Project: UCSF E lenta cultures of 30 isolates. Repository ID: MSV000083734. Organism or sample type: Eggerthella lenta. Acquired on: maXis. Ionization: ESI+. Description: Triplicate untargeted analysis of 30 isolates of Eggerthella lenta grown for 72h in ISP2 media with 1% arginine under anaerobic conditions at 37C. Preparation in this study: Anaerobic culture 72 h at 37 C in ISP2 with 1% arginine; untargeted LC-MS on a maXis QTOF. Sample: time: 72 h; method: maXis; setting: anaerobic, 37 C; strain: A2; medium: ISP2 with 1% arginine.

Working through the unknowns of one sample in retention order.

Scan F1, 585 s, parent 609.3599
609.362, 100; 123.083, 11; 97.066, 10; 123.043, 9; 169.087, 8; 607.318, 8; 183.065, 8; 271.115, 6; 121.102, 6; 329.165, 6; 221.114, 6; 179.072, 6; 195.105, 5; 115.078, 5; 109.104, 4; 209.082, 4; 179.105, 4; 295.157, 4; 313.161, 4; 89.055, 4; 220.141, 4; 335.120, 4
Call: Ion formula probably C31H54NaO10+. This scan alone may not settle the call.

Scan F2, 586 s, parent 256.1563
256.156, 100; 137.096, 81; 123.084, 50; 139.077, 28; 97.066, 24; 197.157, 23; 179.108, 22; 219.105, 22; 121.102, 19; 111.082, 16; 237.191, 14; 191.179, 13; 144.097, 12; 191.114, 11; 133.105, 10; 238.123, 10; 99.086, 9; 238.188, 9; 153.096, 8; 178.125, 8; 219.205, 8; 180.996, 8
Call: Ion formula probably C13H22NO4+. This scan alone may not settle the call.

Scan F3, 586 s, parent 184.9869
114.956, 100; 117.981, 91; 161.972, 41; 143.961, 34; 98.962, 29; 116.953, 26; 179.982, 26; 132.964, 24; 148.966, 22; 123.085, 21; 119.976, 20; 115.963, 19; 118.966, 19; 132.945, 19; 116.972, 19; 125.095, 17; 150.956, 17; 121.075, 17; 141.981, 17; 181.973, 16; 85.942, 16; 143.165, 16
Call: Reads as inorganic or metal-containing ion.

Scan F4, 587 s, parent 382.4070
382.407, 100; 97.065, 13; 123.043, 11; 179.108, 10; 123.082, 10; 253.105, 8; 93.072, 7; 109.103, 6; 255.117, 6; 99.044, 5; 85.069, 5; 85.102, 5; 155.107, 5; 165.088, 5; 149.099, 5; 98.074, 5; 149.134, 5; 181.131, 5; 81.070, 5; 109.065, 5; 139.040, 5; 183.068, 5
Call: Low-mass fragments fit 139.040 C7H7O3+, 97.065 C6H9O+, 85.102 C6H13+, 81.070 C6H9+.

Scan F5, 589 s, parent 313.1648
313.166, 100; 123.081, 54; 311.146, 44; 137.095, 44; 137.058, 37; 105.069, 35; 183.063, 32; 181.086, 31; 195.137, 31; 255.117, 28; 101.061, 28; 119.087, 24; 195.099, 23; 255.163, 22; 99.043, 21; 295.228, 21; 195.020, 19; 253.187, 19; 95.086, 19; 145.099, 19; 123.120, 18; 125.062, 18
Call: Ion formula probably C16H25O6+. This scan alone may not settle the call. Much of the strong signal is not assigned to this ion.

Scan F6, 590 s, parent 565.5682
565.570, 100 "C36H73N2O2+ precursor"; 282.280, 94 "C18H36NO+"; 310.310, 54 "C20H40NO+"; 327.339, 43 "C20H43N2O+"; 299.306, 36 "C18H39N2O+"; 309.328, 32 "C20H41N2+"; 281.296, 28 "C18H37N2+"; 283.284, 21; 209.121, 20; 237.114, 20; 123.081, 15 "C8H11O+"; 113.061, 15 "C6H9O2+"; 99.045, 13 "C5H7O2+"; 97.065, 12 "C6H9O+"; 109.102, 10 "C8H13+"; 311.319, 10; 328.348, 10; 563.318, 9; 115.074, 8; 300.313, 8; 169.086, 7; 101.060, 7 "C5H9O2+"
Call: Ion formula probably C36H73N2O2+.
Structure candidates for C36H72N2O2 [M+H]+, most likely first: N-[2-(hexadecanoylamino)ethyl]octadecanamide, CCCCCCCCCCCCCCCCCC(=O)NCCNC(=O)CCCCCCCCCCCCCCC, p=29%; N-[4-(hexadecanoylamino)butyl]hexadecanamide, CCCCCCCCCCCCCCCC(=O)NCCCCNC(=O)CCCCCCCCCCCCCCC, p=9%; N-ethyl-N'-hexadecanoyloctadecanehydrazide, CCCCCCCCCCCCCCCCCC(=O)N(CC)NC(=O)CCCCCCCCCCCCCCC, p=3%; not listed, p=59%

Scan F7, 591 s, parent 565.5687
282.280, 100 "C18H36NO+"; 565.569, 87 "C36H73N2O2+ precursor"; 310.313, 67 "C20H40NO+"; 299.307, 57 "C18H39N2O+"; 327.337, 40 "C20H43N2O+"; 281.297, 34 "C18H37N2+"; 309.327, 25 "C20H41N2+"; 283.282, 14; 237.113, 14; 311.313, 12; 328.343, 12; 169.091, 8; 151.149, 8 "C11H19+"; 300.313, 7; 115.077, 7; 123.082, 6; 139.077, 5; 123.045, 5 "C7H7O2+"; 563.289, 5; 99.080, 5 "C6H11O+"; 97.066, 4 "C6H9O+"; 181.086, 4
Call: Likely N-[2-(hexadecanoylamino)ethyl]octadecanamide, CCCCCCCCCCCCCCCCCC(=O)NCCNC(=O)CCCCCCCCCCCCCCC or a close isomer (C36H72N2O2, [M+H]+).
Structure candidates for C36H72N2O2 [M+H]+, most likely first: N-[2-(hexadecanoylamino)ethyl]octadecanamide, CCCCCCCCCCCCCCCCCC(=O)NCCNC(=O)CCCCCCCCCCCCCCC, p=71%; not listed, p=29%

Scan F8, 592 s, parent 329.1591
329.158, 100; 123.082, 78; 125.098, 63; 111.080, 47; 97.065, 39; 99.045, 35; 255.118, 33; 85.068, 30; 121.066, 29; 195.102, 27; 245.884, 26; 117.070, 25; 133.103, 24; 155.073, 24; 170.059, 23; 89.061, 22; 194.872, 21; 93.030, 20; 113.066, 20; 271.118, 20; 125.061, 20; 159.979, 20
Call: Low-mass fragments fit 123.082 C8H11O+, 121.066 C8H9O+, 117.070 C9H9+, 97.065 C6H9O+, 89.061 C4H9O2+. Commonly read as 89.061 (polyethylene glycol unit), though other structures fit.

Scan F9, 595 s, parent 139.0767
139.076, 100 "C8H11O2+ precursor"; 126.968, 11; 116.976, 10; 95.086, 7 "C7H11+ loss of CO2"; 97.065, 7 "C6H9O+ loss of C2H2O"; 99.080, 6; 125.059, 6 "C7H9O2+ loss of CH2"; 121.104, 4
Call: Ion formula probably C8H11O2+. This scan alone may not settle the call.
Structure candidates for C8H10O2 [M+H]+, most likely first: 3-Acetyl-2,5-dimethylfuran, CC(=O)c1cc(C)oc1C, p=31%; 3,3-dimethyloxepin-2-one, CC1(C)C=CC=COC1=O, p=3%; not listed, p=66%

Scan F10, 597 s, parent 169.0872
109.065, 100 "C7H9O+ loss of C2H4O2"; 169.087, 68 "C9H13O3+ precursor"; 123.081, 24 "C8H11O+ loss of CH2O2"; 111.044, 20 "C6H7O2+ loss of C3H6O"; 95.050, 17; 151.078, 16; 124.079, 10; 125.098, 10; 127.076, 10 "C7H11O2+ loss of C2H2O"; 139.085, 9; 83.084, 8; 97.066, 8 "C6H9O+ loss of C3H4O2"; 107.095, 7; 128.108, 7; 126.069, 7; 111.080, 7; 151.114, 6; 125.135, 5; 92.062, 4; 152.078, 4; 128.076, 4
Call: Likely formula C9H12O3 ([M+H]+, ion C9H13O3+).

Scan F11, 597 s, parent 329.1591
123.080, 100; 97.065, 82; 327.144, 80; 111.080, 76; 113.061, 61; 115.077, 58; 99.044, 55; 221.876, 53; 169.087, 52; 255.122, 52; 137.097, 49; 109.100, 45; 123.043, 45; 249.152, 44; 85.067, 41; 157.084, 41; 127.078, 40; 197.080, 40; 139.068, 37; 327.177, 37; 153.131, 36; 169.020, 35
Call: Low-mass fragments fit 137.097 C9H13O+, 113.061 C6H9O2+, 97.065 C6H9O+.

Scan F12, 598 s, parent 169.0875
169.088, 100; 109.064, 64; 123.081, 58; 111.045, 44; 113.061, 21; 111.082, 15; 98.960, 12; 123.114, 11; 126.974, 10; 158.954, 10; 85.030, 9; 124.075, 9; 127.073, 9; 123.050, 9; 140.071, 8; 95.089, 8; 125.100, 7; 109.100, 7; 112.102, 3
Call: Low-mass fragments fit 113.061 C6H9O2+, 85.030 C4H5O2+.

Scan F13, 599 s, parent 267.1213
136.063, 100 "C7H8N2O+•"; 135.081, 25; 123.117, 22; 267.122, 19 "C10H15N6O3+ precursor"; 85.028, 18 "C4H5O2+ loss of C6H10N6O"; 131.088, 18; 139.114, 16; 163.082, 15 "C4H11N4O3+ loss of C6H4N2"; 137.069, 14; 138.049, 14; 121.072, 14; 81.072, 13; 193.086, 12 "C9H11N3O2+•"; 95.085, 11; 219.119, 11; 189.090, 11 "C8H9N6+ loss of C2H6O3"; 169.124, 11; 172.072, 11 "C6H10N3O3+ loss of C4H5N3"; 182.047, 11; 233.225, 10; 207.154, 10; 224.071, 10
Call: Likely formula C10H14N6O3 ([M+H]+, ion C10H15N6O3+). This scan alone may not settle the call.

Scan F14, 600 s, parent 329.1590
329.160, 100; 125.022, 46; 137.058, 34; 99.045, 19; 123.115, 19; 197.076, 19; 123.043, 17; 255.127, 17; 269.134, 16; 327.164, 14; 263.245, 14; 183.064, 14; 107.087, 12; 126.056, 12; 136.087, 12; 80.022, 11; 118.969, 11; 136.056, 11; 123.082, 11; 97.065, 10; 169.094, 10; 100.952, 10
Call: Low-mass fragments fit 126.056 C6H8NO2+, 107.087 C8H11+, 99.045 C5H7O2+.
